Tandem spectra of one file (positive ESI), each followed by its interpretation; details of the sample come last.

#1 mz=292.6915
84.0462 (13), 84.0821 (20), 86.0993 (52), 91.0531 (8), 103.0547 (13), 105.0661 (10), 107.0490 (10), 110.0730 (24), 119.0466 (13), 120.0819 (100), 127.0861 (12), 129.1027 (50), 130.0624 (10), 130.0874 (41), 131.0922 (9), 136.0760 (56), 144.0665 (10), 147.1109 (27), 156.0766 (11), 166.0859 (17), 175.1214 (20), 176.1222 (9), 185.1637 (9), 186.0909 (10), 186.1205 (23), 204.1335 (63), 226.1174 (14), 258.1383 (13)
Not annotated. Retention 2.5 min.

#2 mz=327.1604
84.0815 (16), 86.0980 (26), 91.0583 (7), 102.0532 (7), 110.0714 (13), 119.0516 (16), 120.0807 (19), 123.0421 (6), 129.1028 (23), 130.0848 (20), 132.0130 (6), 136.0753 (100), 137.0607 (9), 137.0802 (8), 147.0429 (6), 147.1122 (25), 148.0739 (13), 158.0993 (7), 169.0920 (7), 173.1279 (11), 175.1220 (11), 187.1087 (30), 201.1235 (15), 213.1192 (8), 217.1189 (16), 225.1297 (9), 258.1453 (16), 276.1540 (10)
Fragments with one fitting formula: 137.0607 C8H9O2+, 129.1028 C6H13N2O+, 120.0807 C8H10N+, 84.0815 C5H10N+. Retention 2.5 min.

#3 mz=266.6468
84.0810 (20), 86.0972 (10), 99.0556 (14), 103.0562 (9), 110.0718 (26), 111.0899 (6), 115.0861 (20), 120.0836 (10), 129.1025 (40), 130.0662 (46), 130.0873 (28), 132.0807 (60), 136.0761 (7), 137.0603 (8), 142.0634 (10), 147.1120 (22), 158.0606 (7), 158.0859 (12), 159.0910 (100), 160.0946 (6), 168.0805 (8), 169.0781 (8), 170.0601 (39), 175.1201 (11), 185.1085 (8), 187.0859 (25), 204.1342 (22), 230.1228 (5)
Unassigned. Retention 2.5 min.

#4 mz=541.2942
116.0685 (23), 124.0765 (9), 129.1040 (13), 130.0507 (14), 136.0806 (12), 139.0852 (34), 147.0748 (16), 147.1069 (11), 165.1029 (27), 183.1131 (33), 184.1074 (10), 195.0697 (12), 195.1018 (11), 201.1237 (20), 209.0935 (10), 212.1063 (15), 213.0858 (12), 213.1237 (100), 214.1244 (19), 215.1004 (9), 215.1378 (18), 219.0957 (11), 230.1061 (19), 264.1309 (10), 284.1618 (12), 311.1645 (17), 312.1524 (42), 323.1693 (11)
Fragments with one fitting formula: 130.0507 C5H8NO3+, 124.0765 C7H10NO+. Retention 2.4 min.

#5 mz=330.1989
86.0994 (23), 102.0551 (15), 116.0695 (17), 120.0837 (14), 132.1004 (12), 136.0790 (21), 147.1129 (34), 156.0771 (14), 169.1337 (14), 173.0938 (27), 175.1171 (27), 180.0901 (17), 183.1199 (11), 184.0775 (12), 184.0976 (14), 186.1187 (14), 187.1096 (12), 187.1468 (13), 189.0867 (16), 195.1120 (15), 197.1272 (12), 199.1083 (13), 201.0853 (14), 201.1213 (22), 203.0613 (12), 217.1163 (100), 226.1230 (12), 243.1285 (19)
Best ion formula, uncertain: C15H28N3O5+. This scan alone may not settle the call. Retention 2.5 min.

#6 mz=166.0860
77.0403 (16), 78.0454 (7), 91.0559 (19), 92.0566 (4), 102.0512 (6), 103.0549 (100, C8H7+), 104.0571 (10), 118.0676 (7), 120.0835 (18)
Best ion formula, uncertain: C9H12NO2+. This scan alone may not settle the call. Retention 1.0 min.

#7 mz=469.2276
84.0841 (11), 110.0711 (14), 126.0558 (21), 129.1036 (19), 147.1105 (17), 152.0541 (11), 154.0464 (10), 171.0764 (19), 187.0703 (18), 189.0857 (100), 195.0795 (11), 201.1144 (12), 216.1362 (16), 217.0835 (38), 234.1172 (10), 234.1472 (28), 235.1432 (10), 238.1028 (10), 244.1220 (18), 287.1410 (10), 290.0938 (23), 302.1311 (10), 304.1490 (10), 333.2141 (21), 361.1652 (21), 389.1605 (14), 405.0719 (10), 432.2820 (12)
Fragments with one fitting formula: 171.0764 C7H11N2O3+, 126.0558 C6H8NO2+, 110.0711 C5H8N3+. Retention 2.4 min.

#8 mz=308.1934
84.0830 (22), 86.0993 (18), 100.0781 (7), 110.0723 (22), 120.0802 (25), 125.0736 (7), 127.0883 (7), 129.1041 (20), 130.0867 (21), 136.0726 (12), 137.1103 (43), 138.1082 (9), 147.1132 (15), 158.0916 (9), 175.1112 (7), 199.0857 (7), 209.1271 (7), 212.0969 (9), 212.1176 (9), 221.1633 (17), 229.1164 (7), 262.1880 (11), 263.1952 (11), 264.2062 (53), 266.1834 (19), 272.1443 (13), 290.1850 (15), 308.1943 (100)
Mass differences fit H2O to 290.1850, C2H2O to 266.1834, CO2 to 264.2062, CH2O2 to 262.1880. Retention 2.4 min.

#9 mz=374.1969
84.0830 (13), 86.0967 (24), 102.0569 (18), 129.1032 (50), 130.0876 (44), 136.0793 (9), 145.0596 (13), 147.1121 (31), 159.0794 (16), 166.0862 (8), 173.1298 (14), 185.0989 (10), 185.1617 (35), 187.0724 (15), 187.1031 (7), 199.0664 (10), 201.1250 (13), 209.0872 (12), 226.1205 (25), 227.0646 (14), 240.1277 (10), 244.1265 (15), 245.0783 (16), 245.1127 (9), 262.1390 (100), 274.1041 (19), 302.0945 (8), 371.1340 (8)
Fragments with one fitting formula: 147.1121 C6H15N2O2+, 129.1032 C6H13N2O+, 86.0967 C5H12N+. Retention 2.1 min.

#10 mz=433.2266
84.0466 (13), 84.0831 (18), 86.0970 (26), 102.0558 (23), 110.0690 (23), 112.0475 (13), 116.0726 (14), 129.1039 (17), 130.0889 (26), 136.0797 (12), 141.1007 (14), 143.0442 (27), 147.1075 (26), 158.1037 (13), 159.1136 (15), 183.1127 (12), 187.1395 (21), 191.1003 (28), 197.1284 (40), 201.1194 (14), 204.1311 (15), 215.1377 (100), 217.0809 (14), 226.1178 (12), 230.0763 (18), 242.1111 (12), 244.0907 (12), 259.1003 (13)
Fragments with one fitting formula: 102.0558 C4H8NO2+, 86.0970 C5H12N+. Retention 2.5 min.

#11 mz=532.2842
110.0734 (10), 115.0849 (6), 129.1007 (22), 141.1019 (8, C7H13N2O+), 147.1124 (17, C6H15N2O2+), 159.0919 (100, C10H11N2+), 160.0936 (9), 170.0544 (9), 183.1107 (9), 187.1452 (10, C9H19N2O2+), 199.1108 (8), 203.1049 (7, C9H11N6+), 204.1335 (38), 205.1375 (14), 216.0953 (9), 216.1298 (7), 230.1343 (7), 231.0950 (7), 244.0956 (9), 257.1156 (8, C12H13N6O+), 315.1438 (13), 329.1637 (7, C22H21N2O+), 345.1871 (8), 373.1842 (7, C14H25N6O6+), 386.1759 (9), 390.2147 (18, C19H28N5O4+), 391.2150 (10, C23H27N4O2+), 532.2852 (16, C25H38N7O6+ (precursor))
Tentatively CC(N)C(=O)NC(C)C(=O)NC(Cc1c[nH]c2ccccc12)C(=O)NCC(=O)NC(CCCCN)C(=O)O or a related isomer (C25H37N7O6, [M+H]+). This scan alone may not settle the call. Retention 2.5 min.
Candidates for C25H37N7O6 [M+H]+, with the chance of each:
0.65 CC(N)C(=O)NC(C)C(=O)NC(Cc1c[nH]c2ccccc12)C(=O)NCC(=O)NC(CCCCN)C(=O)O
0.35 something else

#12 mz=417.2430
83.0508 (10), 86.0977 (59), 102.0571 (28), 110.0704 (14, C5H8N3+), 112.0883 (21), 116.0707 (14, C5H10NO2+), 136.0772 (22), 137.0462 (13, C5H5N4O+), 139.0785 (9), 141.0696 (26, C11H9+), 155.0819 (10, C7H11N2O2+), 156.1104 (22), 157.1055 (11), 158.0901 (16), 166.0866 (18, C9H12NO2+), 167.0836 (11), 169.0968 (18, C8H13N2O2+), 173.1290 (36, C8H17N2O2+), 175.1210 (100), 183.1139 (10, C9H15N2O2+), 189.0896 (21, C8H9N6+), 197.1309 (17), 201.1216 (11), 215.1390 (17, C10H19N2O3+), 216.0975 (11, C8H14N3O4+), 225.1227 (25, C11H17N2O3+), 271.1756 (15, C12H23N4O3+), 417.2454 (48, C17H33N6O6+ (precursor))
Likely formula C17H32N6O6 ([M+H]+, ion C17H33N6O6+). This scan alone may not settle the call. Retention 2.4 min.
Candidates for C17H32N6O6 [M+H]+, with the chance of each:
0.16 CC(C)CC(NC(=O)CCC(N)C(=O)O)C(=O)NC(CCCN=C(N)N)C(=O)O
0.04 glutamylleucylarginine, CC(C)CC(NC(=O)C(N)CCC(=O)O)C(=O)NC(CCCN=C(N)N)C(=O)O
0.80 something else

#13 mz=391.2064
84.0812 (8, C5H10N+), 102.0561 (5, C4H8NO2+), 110.0725 (29), 116.0721 (21), 126.0586 (6), 130.0512 (5), 130.0859 (10, C6H12NO2+), 132.0982 (5), 134.0600 (5, C8H8NO+), 136.0768 (7, C8H10NO+), 147.1125 (8, C6H15N2O2+), 158.0917 (9), 164.1040 (8), 170.1159 (7), 194.1163 (6), 197.1244 (6), 199.1086 (8, C9H15N2O3+), 209.1236 (6), 212.1287 (17, C11H18NO3+), 215.1368 (10), 216.1199 (8), 217.0840 (9), 221.0990 (6), 230.1382 (100, C11H20NO4+), 231.1394 (9), 235.1166 (6, C10H19O6+), 307.1617 (15), 355.1771 (6)
Likely formula C17H30N2O8 ([M+H]+, ion C17H31N2O8+). This scan alone may not settle the call. Retention 2.5 min.
Candidates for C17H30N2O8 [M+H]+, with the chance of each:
0.14 CC(C)CC(NCC(=O)C(O)C(O)C(O)CO)C(=O)N1CCCC1C(=O)O (in silico)
0.86 something else

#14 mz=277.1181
84.0446 (11, C4H6NO+), 84.0839 (35), 86.1006 (9), 101.0778 (8), 102.0545 (16, C4H8NO2+), 103.0564 (13), 110.0708 (48), 114.0571 (9), 115.0518 (9), 116.0744 (9), 120.0818 (100, C8H10N+), 130.0661 (14, C9H8N+), 130.0858 (26, C6H12NO2+), 136.0757 (17, C8H10NO+), 141.1005 (15), 143.1218 (9), 147.1120 (37), 156.0757 (14), 185.1298 (9), 187.1005 (11, C12H13NO+•), 188.0823 (13, C12H12O2+•), 192.0955 (10), 209.1420 (15), 230.0744 (9), 231.0851 (9), 233.1341 (10), 235.1208 (10), 238.1438 (13)
Best ion formula, uncertain: C14H17N2O4+. Likely class: Carboxylic acids and derivatives. Retention 2.5 min.

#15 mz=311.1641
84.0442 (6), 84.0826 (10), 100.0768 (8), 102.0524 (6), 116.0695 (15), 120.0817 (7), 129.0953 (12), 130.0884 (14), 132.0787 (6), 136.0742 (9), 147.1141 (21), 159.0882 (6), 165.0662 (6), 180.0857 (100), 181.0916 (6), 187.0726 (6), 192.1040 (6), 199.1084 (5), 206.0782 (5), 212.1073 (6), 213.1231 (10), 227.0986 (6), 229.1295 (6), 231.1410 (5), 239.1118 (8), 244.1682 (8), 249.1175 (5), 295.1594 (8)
Fragments with one fitting formula: 120.0817 C8H10N+, 100.0768 C5H10NO+, 84.0442 C4H6NO+. Retention 2.3 min.

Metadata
Species: Mus musculus
Mass spectrometer: maXis 4G
Study design: Mice were gavaged with vehicle or bile acids (glycocholic, taurocholic, a mix of novel phenylalanocholic, leucocholic and tyrosocholic acids, and PLT). Feces, blood and gut and liver tissues were sampled to follow bile acid metabolism and distribution.
Sample metadata: treatment: glycocholic acid gavage; material: caecum; extract: methanol-water (7:3)
Project: Bile acids gavage experiment
Keywords: bile acids, mice
Accession: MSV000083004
